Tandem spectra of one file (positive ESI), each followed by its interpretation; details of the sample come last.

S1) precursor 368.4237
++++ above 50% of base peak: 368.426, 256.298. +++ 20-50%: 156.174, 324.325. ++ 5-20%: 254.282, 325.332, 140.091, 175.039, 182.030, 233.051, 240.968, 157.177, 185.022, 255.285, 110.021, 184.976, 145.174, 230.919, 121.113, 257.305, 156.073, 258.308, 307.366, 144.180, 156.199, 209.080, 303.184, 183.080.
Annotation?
Ion formula probably C25H54N+. It comes off at 8.3 min.

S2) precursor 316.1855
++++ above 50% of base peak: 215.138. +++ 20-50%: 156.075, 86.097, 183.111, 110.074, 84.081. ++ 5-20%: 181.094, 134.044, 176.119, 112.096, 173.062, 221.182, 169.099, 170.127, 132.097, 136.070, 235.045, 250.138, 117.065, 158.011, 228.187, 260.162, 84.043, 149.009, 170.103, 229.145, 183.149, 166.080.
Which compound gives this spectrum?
Neutral losses: C6H10O4 to 170.127. Low-mass fragments fit 117.065 C4H9N2O2+, 86.097 C5H12N+, 84.081 C5H10N+. Possible markers: 86.097 (leucine or isoleucine immonium), 84.081 (lysine or pipecolate immonium). No formula scored well. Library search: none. It comes off at 1.1 min.

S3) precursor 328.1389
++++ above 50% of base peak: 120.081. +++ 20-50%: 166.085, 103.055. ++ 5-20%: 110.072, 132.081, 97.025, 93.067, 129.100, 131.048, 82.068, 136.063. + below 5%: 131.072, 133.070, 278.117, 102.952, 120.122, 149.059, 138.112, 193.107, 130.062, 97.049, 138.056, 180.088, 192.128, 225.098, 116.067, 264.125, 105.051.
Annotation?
Ion formula probably C15H22NO7+. Likely class: Carboxylic acids and derivatives. It comes off at 0.8 min.
Peaks:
- 166.085 C9H12NO2+
- 149.059 C9H9O2+
- 132.081 C9H10N+
- 131.048 C9H7O+
- 120.081 C8H10N+
- 103.055 C8H7+

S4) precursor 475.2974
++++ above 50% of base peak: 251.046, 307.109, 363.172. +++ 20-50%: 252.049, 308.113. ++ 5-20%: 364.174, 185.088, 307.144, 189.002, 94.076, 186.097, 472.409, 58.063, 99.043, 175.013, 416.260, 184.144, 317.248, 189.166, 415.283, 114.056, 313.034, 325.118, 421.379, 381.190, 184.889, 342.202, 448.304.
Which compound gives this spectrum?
Ion formula probably C28H44O4P+. Likely class: Organic phosphoric acids and derivatives. It comes off at 8.3 min.
Peaks:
- 363.172 C20H28O4P+
- 307.144 C17H24O3P+
- 307.109 C16H20O4P+
Structure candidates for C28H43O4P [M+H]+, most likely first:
- CC(C)(C)CC(C)(C)c1ccc(OP(=O)(O)Oc2ccc(C(C)(C)CC(C)(C)C)cc2)cc1, p=0.20
- bis(2,4-ditert-butylphenyl) hydrogen phosphate, CC(C)(C)c1ccc(OP(=O)(O)Oc2ccc(C(C)(C)C)cc2C(C)(C)C)c(C(C)(C)C)c1, p=0.10
- bis(4-tert-butylphenyl) 2-ethylhexyl phosphate, CCCCC(CC)COP(=O)(Oc1ccc(C(C)(C)C)cc1)Oc1ccc(C(C)(C)C)cc1, p=0.07
- none of these, p=0.63

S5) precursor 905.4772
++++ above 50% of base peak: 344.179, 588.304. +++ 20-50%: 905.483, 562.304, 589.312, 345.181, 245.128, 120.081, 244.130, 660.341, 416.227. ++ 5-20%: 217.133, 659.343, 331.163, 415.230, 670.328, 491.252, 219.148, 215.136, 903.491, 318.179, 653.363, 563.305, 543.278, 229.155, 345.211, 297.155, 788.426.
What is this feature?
Ion formula probably C46H65N8O11+. It comes off at 4.4 min.
Peaks:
- 905.483 precursor
- 318.179 C17H24N3O3+
- 245.128 C14H17N2O2+
- 229.155 C11H21N2O3+
- 219.148 C13H19N2O+
- 217.133 C13H17N2O+
- 120.081 C8H10N+
Structure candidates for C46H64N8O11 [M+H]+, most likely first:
- CC(NC(=O)C(NC(=O)C(N)Cc1ccccc1)C(C)C)C(=O)N1CCCC1C(=O)NC(Cc1ccccc1)C(=O)N1CCCC1C(=O)NC(CCC(=O)O)C(=O)NC(C(=O)O)C(C)C, p=0.20
- CC(NC(=O)C(N)C(C)C)C(=O)N1CCCC1C(=O)NC(Cc1ccccc1)C(=O)N1CCCC1C(=O)NC(CCC(=O)O)C(=O)NC(C(=O)NC(Cc1ccccc1)C(=O)O)C(C)C, p=0.08
- none of these, p=0.72

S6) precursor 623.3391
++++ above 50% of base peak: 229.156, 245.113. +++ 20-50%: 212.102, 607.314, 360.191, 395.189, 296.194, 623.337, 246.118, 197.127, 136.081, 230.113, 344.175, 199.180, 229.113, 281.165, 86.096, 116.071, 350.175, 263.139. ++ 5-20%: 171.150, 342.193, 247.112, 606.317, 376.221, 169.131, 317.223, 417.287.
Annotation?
Ion formula probably C29H47N6O9+. This spectrum alone may not be enough to confirm it. It comes off at 4.4 min.
Peaks:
- 623.337 precursor
- 360.191 C19H26N3O4+
- 344.175 C10H26N5O8+
- 281.165 C18H21N2O+
- 263.139 C14H19N2O3+
- 247.112 C18H15O+
- 246.118 C8H16N5O4+
- 230.113 C9H16N3O4+
- 229.156 C11H21N2O3+
- 229.113 C5H17N4O6+
- 212.102 C9H14N3O3+
- 199.180 C11H23N2O+
- 197.127 C10H17N2O2+
- 171.150 C9H19N2O+
- 116.071 C5H10NO2+
- 86.096 C5H12N+

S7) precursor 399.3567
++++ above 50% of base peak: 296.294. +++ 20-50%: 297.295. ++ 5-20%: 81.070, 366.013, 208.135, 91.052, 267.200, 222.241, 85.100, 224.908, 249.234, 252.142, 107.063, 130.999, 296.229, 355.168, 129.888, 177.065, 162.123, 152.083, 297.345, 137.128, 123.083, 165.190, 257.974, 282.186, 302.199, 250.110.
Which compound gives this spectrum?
Likely formula C23H46N2O3 ([M+H]+, ion C23H47N2O3+). It comes off at 6.7 min.
Peaks:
- 296.294 C19H38NO+
- 85.100 C6H13+
- 81.070 C6H9+
Structure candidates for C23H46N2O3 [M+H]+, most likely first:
- pendecamaine, CCCCCCCCCCCCCCCC(=O)NCCC[N+](C)(C)CC(=O)[O-], p=0.49
- none of these, p=0.51

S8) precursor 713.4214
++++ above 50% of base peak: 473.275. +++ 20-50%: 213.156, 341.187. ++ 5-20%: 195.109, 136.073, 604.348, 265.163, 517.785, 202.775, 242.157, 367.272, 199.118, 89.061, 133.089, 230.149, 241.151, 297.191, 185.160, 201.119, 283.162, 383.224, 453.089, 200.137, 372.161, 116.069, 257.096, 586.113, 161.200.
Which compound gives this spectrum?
Low-mass fragments fit 116.069 C5H10NO2+, 89.061 C4H9O2+. No formula scored well. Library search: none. It comes off at 5.0 min.

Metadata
Organism or sample type: Staphylococcus aureus
Mass spectrometer: maXis
Preparation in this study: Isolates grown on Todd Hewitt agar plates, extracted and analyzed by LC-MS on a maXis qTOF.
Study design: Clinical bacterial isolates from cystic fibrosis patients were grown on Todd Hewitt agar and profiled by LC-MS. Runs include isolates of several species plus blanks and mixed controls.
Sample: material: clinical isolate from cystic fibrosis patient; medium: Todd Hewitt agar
Title: CF Strains Todd Hewitt Agar
MassIVE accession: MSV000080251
